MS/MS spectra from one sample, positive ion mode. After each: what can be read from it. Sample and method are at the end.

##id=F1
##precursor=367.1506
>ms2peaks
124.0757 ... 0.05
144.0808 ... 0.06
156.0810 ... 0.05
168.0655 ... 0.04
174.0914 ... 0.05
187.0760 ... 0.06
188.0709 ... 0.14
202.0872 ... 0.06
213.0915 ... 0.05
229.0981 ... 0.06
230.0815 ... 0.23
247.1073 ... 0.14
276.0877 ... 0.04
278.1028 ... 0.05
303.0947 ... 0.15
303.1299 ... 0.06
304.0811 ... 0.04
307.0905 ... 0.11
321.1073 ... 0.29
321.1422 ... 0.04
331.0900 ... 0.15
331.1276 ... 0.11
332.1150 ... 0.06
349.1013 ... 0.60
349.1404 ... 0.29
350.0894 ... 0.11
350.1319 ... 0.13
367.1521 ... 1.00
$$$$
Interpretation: Ion C17H23N2O7+, likely [M+H]+ of C17H22N2O7; structure open. tR 90 s.

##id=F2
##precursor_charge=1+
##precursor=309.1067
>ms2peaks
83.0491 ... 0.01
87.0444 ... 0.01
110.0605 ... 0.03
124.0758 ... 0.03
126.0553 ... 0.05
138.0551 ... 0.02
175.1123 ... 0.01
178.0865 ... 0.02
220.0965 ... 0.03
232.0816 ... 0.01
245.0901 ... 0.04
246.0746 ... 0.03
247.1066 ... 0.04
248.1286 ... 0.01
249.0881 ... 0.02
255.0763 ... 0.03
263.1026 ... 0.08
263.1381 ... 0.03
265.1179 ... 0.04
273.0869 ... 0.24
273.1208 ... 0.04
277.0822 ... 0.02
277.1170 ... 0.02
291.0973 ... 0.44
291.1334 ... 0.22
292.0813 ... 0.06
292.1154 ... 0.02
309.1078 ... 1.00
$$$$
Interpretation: Ion C14H17N2O6+, likely [M+H]+ of C14H16N2O6; structure open. tR 93 s.
Peaks:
  110.0605 C6H8NO+
  124.0758 C7H10NO+
  126.0553 C6H8NO2+
  178.0865 C10H12NO2+
  220.0965 C12H14NO3+
  255.0763 C14H11N2O3+
  263.1026 C13H15N2O4+
  265.1179 C13H17N2O4+
  273.0869 C14H13N2O4+
  291.0973 C14H15N2O5+
  292.0813 C14H14NO6+
  309.1078 precursor

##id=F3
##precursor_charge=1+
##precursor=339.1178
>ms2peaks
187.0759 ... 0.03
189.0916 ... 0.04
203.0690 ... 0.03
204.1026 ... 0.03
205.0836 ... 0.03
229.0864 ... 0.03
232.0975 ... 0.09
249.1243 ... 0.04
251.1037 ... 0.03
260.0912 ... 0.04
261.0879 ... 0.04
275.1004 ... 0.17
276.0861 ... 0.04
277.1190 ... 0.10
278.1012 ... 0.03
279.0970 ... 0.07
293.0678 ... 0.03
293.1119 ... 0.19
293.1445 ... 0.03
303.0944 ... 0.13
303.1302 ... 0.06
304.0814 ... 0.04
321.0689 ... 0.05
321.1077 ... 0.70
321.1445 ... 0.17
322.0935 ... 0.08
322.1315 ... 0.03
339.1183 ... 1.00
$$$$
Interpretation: Ion C15H19N2O7+, likely [M+H]+ of C15H18N2O7; structure open. tR 93 s.
Peaks:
  187.0759 C12H11O2+
  189.0916 C12H13O2+
  204.1026 C12H14NO2+
  229.0864 C14H13O3+
  232.0975 C13H14NO3+
  249.1243 C13H17N2O3+
  251.1037 C12H15N2O4+
  260.0912 C14H14NO4+
  261.0879 C13H13N2O4+
  275.1004 C11H17NO7+•
  276.0861 C14H14NO5+
  277.1190 C14H17N2O4+
  279.0970 C13H15N2O5+
  304.0814 C15H14NO6+
  321.1077 C15H17N2O6+
  322.0935 C15H16NO7+
  339.1183 precursor

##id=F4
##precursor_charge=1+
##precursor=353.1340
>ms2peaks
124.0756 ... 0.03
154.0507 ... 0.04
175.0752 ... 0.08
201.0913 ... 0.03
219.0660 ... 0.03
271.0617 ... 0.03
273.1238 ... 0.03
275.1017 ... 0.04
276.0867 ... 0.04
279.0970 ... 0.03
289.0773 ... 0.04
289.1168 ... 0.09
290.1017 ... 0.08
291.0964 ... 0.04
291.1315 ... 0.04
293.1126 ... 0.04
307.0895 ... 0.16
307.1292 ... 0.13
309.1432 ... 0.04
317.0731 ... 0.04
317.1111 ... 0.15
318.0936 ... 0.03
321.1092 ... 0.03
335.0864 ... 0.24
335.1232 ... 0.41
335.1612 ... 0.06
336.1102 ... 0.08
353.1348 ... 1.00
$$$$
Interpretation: Best ion formula, uncertain: C16H21N2O7+. This scan alone may not settle the call. tR 94 s.
Peaks:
  124.0756 C7H10NO+
  154.0507 C7H8NO3+
  175.0752 C11H11O2+
  201.0913 C13H13O2+
  219.0660 C12H11O4+
  271.0617 C15H11O5+
  273.1238 C15H17N2O3+
  276.0867 C14H14NO5+
  279.0970 C13H15N2O5+
  289.1168 C12H19NO7+•
  290.1017 C15H16NO5+
  293.1126 C14H17N2O5+
  307.1292 C15H19N2O5+
  321.1092 C15H17N2O6+
  335.1232 C16H19N2O6+
  353.1348 precursor

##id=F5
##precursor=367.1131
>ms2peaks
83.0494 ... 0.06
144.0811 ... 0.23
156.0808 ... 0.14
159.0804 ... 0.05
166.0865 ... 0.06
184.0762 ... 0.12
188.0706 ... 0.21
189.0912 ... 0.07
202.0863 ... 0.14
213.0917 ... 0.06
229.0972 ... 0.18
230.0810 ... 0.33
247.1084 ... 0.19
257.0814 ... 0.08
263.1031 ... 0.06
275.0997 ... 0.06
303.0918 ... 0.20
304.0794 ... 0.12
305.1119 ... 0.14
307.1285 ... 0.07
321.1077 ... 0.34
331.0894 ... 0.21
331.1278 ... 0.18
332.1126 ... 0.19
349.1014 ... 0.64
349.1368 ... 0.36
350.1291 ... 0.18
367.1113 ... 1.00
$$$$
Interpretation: Precursor loses CH2O2 to 321.1077. Low-mass fragments fit 156.0808 C11H10N+, 144.0811 C10H10N+, 83.0494 C5H7O+. tR 94 s.

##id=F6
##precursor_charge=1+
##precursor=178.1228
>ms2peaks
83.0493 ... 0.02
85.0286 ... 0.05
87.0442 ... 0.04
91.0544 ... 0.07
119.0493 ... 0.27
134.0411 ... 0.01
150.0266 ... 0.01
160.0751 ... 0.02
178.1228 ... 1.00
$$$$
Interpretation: The ion is C11H16NO+. This scan alone may not settle the call. tR 95 s.
Peaks:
  83.0493 C5H7O+
  91.0544 C7H7+
  119.0493 C8H7O+
  178.1228 precursor

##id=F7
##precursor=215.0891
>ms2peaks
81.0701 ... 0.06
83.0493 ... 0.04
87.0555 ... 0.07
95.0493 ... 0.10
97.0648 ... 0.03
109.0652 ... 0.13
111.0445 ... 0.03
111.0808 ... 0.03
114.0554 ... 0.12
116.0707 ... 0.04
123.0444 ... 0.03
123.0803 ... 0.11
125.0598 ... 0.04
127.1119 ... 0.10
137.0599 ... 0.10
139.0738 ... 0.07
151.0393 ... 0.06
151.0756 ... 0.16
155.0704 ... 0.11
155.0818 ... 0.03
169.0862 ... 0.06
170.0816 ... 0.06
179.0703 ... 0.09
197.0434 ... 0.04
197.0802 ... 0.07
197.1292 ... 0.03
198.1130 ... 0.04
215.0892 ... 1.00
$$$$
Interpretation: Best ion formula, uncertain: C8H16NaO5+. This scan alone may not settle the call. tR 96 s.
Peaks:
  81.0701 C6H9+
  83.0493 C5H7O+
  95.0493 C6H7O+
  97.0648 C6H9O+
  109.0652 C7H9O+
  111.0445 C6H7O2+
  111.0808 C7H11O+
  123.0444 C7H7O2+
  123.0803 C8H11O+
  125.0598 C7H9O2+
  137.0599 C8H9O2+
  139.0738 C6H12NaO2+
  155.0704 C8H11O3+
  215.0892 precursor

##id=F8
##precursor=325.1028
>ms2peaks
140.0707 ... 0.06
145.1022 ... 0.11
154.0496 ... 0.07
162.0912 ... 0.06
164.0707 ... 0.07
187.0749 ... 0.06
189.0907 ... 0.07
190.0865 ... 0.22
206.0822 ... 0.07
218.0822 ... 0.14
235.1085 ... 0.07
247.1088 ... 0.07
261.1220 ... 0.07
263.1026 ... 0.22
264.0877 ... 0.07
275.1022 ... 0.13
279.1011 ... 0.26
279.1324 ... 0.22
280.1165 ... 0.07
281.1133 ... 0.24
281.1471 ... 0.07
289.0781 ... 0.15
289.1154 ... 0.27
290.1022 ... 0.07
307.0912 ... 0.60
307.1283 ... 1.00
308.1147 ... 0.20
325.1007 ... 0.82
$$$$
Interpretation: Precursor loses CO2 to 281.1133. Low-mass fragments fit 140.0707 C7H10NO2+. tR 99 s.

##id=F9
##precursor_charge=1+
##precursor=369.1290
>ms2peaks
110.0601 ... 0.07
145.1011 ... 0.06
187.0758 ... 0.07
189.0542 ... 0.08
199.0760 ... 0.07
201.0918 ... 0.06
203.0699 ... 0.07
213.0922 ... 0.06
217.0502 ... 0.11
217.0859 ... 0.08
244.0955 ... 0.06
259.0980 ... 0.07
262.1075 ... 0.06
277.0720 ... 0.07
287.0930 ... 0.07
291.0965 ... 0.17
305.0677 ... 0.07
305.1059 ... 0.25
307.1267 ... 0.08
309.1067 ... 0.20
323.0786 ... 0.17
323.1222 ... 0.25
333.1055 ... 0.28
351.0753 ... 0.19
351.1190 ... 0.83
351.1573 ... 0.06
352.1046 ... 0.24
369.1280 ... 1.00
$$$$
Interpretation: The ion is C16H21N2O8+. This scan alone may not settle the call. tR 104 s.
Peaks:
  110.0601 C6H8NO+
  145.1011 C11H13+
  187.0758 C12H11O2+
  189.0542 C11H9O3+
  199.0760 C13H11O2+
  201.0918 C13H13O2+
  203.0699 C12H11O3+
  213.0922 C14H13O2+
  217.0502 C12H9O4+
  217.0859 C13H13O3+
  259.0980 C15H15O4+
  262.1075 C14H16NO4+
  277.0720 C14H13O6+
  291.0965 C11H17NO8+•
  351.1190 C16H19N2O7+
  352.1046 C16H18NO8+
  369.1280 precursor

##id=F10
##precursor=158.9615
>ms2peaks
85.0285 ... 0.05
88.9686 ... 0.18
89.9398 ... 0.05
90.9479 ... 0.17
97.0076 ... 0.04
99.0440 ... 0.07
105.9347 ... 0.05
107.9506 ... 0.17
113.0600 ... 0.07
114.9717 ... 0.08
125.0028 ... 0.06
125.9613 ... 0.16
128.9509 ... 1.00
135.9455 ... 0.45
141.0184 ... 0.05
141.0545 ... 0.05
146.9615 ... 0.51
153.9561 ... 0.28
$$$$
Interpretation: Likely inorganic or metal-containing ion. tR 104 s.

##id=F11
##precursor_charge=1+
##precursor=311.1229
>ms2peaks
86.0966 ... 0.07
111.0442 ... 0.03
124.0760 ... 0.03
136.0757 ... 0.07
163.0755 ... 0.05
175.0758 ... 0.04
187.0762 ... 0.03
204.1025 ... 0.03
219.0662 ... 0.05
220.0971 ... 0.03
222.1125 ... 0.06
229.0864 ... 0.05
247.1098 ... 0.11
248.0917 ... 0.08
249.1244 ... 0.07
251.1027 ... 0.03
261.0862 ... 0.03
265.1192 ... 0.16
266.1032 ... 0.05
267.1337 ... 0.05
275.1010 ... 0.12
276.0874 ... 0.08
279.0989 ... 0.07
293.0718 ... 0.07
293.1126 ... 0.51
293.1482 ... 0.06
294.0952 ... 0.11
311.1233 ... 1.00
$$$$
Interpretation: Best ion formula, uncertain: C14H19N2O6+. tR 105 s.
Peaks:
  86.0966 C5H12N+
  111.0442 C6H7O2+
  124.0760 C7H10NO+
  136.0757 C8H10NO+
  163.0755 C10H11O2+
  175.0758 C11H11O2+
  187.0762 C12H11O2+
  204.1025 C12H14NO2+
  219.0662 C12H11O4+
  220.0971 C12H14NO3+
  222.1125 C12H16NO3+
  248.0917 C13H14NO4+
  249.1244 C13H17N2O3+
  251.1027 C12H15N2O4+
  265.1192 C13H17N2O4+
  266.1032 C13H16NO5+
  267.1337 C13H19N2O4+
  276.0874 C14H14NO5+
  279.0989 C13H15N2O5+
  293.1126 C14H17N2O5+
  311.1233 precursor

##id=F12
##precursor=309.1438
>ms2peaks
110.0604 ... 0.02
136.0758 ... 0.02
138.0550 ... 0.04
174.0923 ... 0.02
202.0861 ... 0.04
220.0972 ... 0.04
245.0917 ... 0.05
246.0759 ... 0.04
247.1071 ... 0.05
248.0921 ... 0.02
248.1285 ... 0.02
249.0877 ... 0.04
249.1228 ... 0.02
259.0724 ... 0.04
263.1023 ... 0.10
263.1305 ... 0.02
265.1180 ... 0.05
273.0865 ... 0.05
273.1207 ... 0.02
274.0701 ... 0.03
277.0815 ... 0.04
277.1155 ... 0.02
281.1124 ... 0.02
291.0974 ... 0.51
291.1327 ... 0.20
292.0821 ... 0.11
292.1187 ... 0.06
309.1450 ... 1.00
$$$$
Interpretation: Best ion formula, uncertain: C15H21N2O5+. This scan alone may not settle the call. tR 105 s.

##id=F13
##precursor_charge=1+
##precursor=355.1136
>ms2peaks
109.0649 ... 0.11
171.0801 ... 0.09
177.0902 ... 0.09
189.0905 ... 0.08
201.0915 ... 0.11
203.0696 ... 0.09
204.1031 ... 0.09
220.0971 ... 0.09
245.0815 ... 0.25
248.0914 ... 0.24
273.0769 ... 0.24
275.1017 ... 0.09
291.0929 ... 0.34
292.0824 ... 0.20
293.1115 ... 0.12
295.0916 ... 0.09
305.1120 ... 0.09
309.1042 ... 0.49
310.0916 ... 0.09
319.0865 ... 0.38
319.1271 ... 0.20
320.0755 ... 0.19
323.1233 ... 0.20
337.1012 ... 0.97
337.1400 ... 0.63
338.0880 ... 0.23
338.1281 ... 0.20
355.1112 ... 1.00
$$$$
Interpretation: Precursor loses NH3 to 338.0880. Low-mass fragments fit 109.0649 C7H9O+. tR 107 s.

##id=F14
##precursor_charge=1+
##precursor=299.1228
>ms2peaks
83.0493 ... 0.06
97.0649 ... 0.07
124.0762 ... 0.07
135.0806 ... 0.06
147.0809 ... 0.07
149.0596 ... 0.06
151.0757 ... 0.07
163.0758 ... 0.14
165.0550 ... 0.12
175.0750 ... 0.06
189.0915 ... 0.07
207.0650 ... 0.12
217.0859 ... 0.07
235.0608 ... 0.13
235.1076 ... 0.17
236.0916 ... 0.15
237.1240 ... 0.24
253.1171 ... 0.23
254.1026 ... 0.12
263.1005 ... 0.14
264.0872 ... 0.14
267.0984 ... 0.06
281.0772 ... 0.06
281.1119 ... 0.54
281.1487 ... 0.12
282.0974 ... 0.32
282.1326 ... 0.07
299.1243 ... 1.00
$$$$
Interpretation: Likely calcium adduct ion: CaC13H25NO2S+. tR 109 s.

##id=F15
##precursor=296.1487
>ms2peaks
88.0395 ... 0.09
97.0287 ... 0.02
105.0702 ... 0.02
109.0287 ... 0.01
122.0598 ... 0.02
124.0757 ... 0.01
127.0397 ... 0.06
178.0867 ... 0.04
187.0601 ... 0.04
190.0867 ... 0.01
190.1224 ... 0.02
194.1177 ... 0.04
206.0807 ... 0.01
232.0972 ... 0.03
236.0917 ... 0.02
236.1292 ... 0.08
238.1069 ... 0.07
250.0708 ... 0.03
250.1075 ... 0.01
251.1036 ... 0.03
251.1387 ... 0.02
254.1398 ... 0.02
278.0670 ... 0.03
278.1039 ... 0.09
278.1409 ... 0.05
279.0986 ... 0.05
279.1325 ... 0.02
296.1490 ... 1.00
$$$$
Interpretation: The ion is C15H22NO5+. tR 112 s.
Peaks:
  88.0395 C3H6NO2+
  97.0287 C5H5O2+
  105.0702 C8H9+
  109.0287 C6H5O2+
  122.0598 C7H8NO+
  124.0757 C7H10NO+
  127.0397 C6H7O3+
  178.0867 C10H12NO2+
  187.0601 C8H11O5+
  190.0867 C11H12NO2+
  190.1224 C12H16NO+
  194.1177 C11H16NO2+
  206.0807 C11H12NO3+
  232.0972 C13H14NO3+
  236.0917 C12H14NO4+
  236.1292 C13H18NO3+
  238.1069 C12H16NO4+
  250.1075 C13H16NO4+
  254.1398 C13H20NO4+
  296.1490 precursor

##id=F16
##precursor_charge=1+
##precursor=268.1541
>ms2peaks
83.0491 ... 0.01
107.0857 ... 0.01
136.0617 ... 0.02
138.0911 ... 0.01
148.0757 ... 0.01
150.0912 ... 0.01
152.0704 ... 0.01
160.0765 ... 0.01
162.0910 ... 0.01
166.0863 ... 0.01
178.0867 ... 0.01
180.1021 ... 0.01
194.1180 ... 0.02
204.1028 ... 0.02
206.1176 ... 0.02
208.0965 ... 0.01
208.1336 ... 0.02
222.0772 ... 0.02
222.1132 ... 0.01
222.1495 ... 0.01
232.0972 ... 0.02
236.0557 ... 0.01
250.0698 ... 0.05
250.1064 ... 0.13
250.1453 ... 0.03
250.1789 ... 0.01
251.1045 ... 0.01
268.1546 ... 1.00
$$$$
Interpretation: The ion is C14H22NO4+. tR 112 s.

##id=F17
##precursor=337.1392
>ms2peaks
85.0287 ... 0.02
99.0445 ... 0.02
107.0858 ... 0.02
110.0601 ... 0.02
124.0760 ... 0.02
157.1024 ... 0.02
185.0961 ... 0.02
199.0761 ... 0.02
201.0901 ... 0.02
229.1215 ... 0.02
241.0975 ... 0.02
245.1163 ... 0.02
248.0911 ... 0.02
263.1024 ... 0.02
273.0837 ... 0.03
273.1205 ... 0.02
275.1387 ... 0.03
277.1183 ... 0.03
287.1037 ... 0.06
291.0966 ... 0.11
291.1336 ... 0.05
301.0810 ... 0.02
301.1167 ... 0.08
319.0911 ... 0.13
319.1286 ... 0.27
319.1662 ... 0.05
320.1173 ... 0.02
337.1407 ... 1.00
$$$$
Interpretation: Best ion formula, uncertain: C16H21N2O6+. tR 114 s.
Peaks:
  85.0287 C4H5O2+
  99.0445 C5H7O2+
  107.0858 C8H11+
  110.0601 C6H8NO+
  124.0760 C7H10NO+
  157.1024 C12H13+
  185.0961 C13H13O+
  199.0761 C13H11O2+
  241.0975 C14H13N2O2+
  248.0911 C13H14NO4+
  263.1024 C13H15N2O4+
  275.1387 C15H19N2O3+
  277.1183 C14H17N2O4+
  287.1037 C15H15N2O4+
  291.1336 C15H19N2O4+
  319.1286 C16H19N2O5+
  337.1407 precursor

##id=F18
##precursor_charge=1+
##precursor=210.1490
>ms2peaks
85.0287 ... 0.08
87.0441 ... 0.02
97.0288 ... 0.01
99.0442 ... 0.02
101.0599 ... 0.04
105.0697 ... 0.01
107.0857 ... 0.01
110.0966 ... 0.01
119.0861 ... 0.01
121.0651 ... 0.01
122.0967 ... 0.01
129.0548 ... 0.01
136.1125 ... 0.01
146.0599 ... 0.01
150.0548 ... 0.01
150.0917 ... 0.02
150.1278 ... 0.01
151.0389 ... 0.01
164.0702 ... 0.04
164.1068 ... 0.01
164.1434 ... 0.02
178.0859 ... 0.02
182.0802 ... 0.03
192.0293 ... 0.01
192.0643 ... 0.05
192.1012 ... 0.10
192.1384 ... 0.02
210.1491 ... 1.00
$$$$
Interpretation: Best ion formula, uncertain: C12H20NO2+. tR 116 s.

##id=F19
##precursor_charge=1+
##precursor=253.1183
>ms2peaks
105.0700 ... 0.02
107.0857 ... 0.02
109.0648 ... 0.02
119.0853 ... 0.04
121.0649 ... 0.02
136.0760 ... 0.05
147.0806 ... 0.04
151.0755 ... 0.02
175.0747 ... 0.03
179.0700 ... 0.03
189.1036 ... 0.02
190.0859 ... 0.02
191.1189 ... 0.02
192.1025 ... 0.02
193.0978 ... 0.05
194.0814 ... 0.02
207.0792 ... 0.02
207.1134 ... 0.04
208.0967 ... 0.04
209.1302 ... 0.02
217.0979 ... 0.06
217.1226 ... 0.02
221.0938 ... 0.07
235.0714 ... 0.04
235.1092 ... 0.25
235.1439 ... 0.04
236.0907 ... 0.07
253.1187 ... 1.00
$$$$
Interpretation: Best ion formula, uncertain: C12H17N2O4+. tR 116 s.

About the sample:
Source given for the study: environmental samples
Instrument: Q-Exactive
Preparation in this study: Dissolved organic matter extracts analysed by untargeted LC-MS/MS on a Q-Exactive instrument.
Method: Q-Exactive LC-MS/MS
Material: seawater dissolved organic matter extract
Dataset: DOM Scripps Pier - 02162016
MassIVE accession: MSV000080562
